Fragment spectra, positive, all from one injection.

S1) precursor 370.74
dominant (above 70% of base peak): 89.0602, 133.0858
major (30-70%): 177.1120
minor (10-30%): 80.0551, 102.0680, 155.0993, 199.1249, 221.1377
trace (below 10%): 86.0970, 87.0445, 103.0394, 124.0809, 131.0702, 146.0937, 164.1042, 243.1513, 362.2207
Fragments with one fitting formula: 133.0858 C6H13O3+, 103.0394 C4H7O3+, 89.0602 C4H9O2+, 87.0445 C4H7O2+. Eluted at 3.7 min.

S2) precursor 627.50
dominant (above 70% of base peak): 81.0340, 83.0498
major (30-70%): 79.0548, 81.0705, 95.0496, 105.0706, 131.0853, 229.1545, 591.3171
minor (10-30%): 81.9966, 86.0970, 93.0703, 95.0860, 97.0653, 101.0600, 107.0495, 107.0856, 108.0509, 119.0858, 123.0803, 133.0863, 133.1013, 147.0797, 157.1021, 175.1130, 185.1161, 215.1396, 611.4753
Fragments with one fitting formula: 133.1013 C10H13+, 133.0863 C6H13O3+, 131.0853 C10H11+, 119.0858 C9H11+, 107.0856 C8H11+, 107.0495 C7H7O+, 105.0706 C8H9+, 101.0600 C5H9O2+, 97.0653 C6H9O+, 95.0860 C7H11+, 95.0496 C6H7O+, 93.0703 C7H9+, 86.0970 C5H12N+, 83.0498 C5H7O+, 81.0705 C6H9+, 81.0340 C5H5O+, 79.0548 C6H7+. Eluted at 3.7 min.

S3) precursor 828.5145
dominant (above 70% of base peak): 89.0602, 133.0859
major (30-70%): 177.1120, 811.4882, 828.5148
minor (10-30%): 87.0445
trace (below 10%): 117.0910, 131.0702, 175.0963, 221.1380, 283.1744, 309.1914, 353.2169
Fragments with one fitting formula: 133.0859 C6H13O3+, 131.0702 C6H11O3+, 89.0602 C4H9O2+, 87.0445 C4H7O2+. Eluted at 3.7 min.

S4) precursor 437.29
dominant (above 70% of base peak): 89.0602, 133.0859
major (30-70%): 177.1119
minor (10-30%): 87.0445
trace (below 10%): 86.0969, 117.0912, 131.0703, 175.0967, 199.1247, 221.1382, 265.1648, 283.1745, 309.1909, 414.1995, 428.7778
Fragments with one fitting formula: 133.0859 C6H13O3+, 131.0703 C6H11O3+, 89.0602 C4H9O2+, 87.0445 C4H7O2+, 86.0969 C5H12N+. Eluted at 3.7 min.

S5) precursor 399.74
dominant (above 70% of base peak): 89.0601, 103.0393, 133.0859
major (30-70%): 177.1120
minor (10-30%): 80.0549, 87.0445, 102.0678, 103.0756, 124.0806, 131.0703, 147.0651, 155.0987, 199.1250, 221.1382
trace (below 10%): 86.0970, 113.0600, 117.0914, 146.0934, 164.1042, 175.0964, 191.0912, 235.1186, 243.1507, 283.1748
Fragments with one fitting formula: 133.0859 C6H13O3+, 131.0703 C6H11O3+, 117.0914 C6H13O2+, 113.0600 C6H9O2+, 103.0756 C5H11O2+, 103.0393 C4H7O3+, 89.0601 C4H9O2+, 87.0445 C4H7O2+, 86.0970 C5H12N+. Eluted at 3.7 min.

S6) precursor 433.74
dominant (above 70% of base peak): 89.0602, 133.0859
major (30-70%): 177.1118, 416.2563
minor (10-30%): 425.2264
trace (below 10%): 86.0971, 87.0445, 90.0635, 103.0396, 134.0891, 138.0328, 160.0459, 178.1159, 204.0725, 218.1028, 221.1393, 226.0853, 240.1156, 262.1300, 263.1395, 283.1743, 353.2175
Fragments with one fitting formula: 133.0859 C6H13O3+, 103.0396 C4H7O3+, 89.0602 C4H9O2+, 87.0445 C4H7O2+, 86.0971 C5H12N+. Eluted at 3.7 min.

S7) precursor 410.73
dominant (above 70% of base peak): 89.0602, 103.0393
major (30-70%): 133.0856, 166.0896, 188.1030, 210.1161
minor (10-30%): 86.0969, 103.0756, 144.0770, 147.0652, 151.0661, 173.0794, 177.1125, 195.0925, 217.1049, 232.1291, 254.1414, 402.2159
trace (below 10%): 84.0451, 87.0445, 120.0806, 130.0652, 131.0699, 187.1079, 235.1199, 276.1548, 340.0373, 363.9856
Fragments with one fitting formula: 120.0806 C8H10N+, 103.0756 C5H11O2+, 103.0393 C4H7O3+, 89.0602 C4H9O2+, 87.0445 C4H7O2+, 86.0969 C5H12N+. Eluted at 3.7 min.

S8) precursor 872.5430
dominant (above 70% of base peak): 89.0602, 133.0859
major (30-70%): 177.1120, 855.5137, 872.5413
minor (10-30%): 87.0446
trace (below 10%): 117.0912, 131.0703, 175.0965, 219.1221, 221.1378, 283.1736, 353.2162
Fragments with one fitting formula: 133.0859 C6H13O3+, 131.0703 C6H11O3+, 89.0602 C4H9O2+, 87.0446 C4H7O2+. Eluted at 3.7 min.

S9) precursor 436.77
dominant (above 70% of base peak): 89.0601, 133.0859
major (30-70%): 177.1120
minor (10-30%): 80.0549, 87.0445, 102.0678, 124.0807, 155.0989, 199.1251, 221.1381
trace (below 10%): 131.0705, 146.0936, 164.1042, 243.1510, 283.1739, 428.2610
Fragments with one fitting formula: 133.0859 C6H13O3+, 89.0601 C4H9O2+, 87.0445 C4H7O2+. Eluted at 3.7 min.

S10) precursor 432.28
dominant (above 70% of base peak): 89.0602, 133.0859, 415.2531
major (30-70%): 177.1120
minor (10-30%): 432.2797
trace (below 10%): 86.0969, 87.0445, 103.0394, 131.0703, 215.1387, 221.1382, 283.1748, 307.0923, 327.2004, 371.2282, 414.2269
Fragments with one fitting formula: 133.0859 C6H13O3+, 103.0394 C4H7O3+, 89.0602 C4H9O2+, 87.0445 C4H7O2+. Eluted at 3.8 min.

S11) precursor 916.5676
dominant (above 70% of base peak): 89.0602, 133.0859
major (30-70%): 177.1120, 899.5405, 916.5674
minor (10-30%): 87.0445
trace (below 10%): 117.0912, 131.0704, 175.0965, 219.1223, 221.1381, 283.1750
Fragments with one fitting formula: 133.0859 C6H13O3+, 131.0704 C6H11O3+, 89.0602 C4H9O2+, 87.0445 C4H7O2+. Eluted at 3.8 min.

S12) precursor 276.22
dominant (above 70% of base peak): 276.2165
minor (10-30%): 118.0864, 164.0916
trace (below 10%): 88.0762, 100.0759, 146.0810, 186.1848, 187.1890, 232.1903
No confident match or formula. Eluted at 3.8 min.

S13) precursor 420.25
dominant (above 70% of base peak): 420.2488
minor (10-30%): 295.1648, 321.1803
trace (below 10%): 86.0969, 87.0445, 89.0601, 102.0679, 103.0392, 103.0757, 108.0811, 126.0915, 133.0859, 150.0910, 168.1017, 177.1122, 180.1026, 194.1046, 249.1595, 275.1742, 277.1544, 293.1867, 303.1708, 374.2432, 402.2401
Fragments with one fitting formula: 133.0859 C6H13O3+, 126.0915 C7H12NO+, 108.0811 C7H10N+, 103.0757 C5H11O2+, 103.0392 C4H7O3+, 89.0601 C4H9O2+, 87.0445 C4H7O2+, 86.0969 C5H12N+. Eluted at 3.8 min.

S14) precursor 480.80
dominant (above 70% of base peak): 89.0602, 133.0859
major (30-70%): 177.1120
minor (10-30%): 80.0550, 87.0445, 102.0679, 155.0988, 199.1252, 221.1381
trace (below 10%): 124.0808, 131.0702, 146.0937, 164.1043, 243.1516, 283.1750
Fragments with one fitting formula: 133.0859 C6H13O3+, 89.0602 C4H9O2+, 87.0445 C4H7O2+. Eluted at 3.8 min.

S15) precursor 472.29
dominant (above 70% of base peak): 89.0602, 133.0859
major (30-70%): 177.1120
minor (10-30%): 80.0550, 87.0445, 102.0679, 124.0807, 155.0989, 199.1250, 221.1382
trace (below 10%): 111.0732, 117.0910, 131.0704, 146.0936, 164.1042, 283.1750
Fragments with one fitting formula: 133.0859 C6H13O3+, 89.0602 C4H9O2+, 87.0445 C4H7O2+. Eluted at 3.8 min.

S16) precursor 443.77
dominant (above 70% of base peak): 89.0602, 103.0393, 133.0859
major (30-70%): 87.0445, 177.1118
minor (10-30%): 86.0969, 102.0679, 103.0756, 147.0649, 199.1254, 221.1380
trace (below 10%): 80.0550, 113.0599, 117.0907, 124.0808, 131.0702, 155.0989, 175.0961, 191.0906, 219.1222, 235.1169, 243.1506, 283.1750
Fragments with one fitting formula: 133.0859 C6H13O3+, 131.0702 C6H11O3+, 103.0756 C5H11O2+, 103.0393 C4H7O3+, 89.0602 C4H9O2+, 87.0445 C4H7O2+, 86.0969 C5H12N+. Eluted at 3.8 min.

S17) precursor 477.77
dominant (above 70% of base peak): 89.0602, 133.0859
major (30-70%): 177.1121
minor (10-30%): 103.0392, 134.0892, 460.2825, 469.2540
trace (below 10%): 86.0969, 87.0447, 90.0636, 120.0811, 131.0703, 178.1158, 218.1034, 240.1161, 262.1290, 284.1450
Fragments with one fitting formula: 133.0859 C6H13O3+, 131.0703 C6H11O3+, 120.0811 C8H10N+, 103.0392 C4H7O3+, 89.0602 C4H9O2+, 87.0447 C4H7O2+, 86.0969 C5H12N+. Eluted at 3.8 min.

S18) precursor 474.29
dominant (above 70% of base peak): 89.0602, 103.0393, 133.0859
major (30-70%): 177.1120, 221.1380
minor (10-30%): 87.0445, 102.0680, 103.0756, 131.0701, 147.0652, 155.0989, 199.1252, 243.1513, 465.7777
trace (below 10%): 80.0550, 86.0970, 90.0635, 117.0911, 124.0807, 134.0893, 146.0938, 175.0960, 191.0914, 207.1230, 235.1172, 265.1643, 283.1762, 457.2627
Fragments with one fitting formula: 133.0859 C6H13O3+, 131.0701 C6H11O3+, 103.0756 C5H11O2+, 103.0393 C4H7O3+, 89.0602 C4H9O2+, 87.0445 C4H7O2+. Eluted at 3.8 min.

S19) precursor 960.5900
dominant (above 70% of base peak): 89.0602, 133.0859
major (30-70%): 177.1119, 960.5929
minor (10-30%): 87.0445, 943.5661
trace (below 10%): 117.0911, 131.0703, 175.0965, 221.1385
Fragments with one fitting formula: 133.0859 C6H13O3+, 131.0703 C6H11O3+, 89.0602 C4H9O2+, 87.0445 C4H7O2+. Eluted at 3.8 min.

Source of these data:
Organism: Homo sapiens
MS platform: Q Exactive
Study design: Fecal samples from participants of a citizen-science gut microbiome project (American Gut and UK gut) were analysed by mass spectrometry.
Material: feces
Method: Q Exactive
Data set: AMG SeedGrant
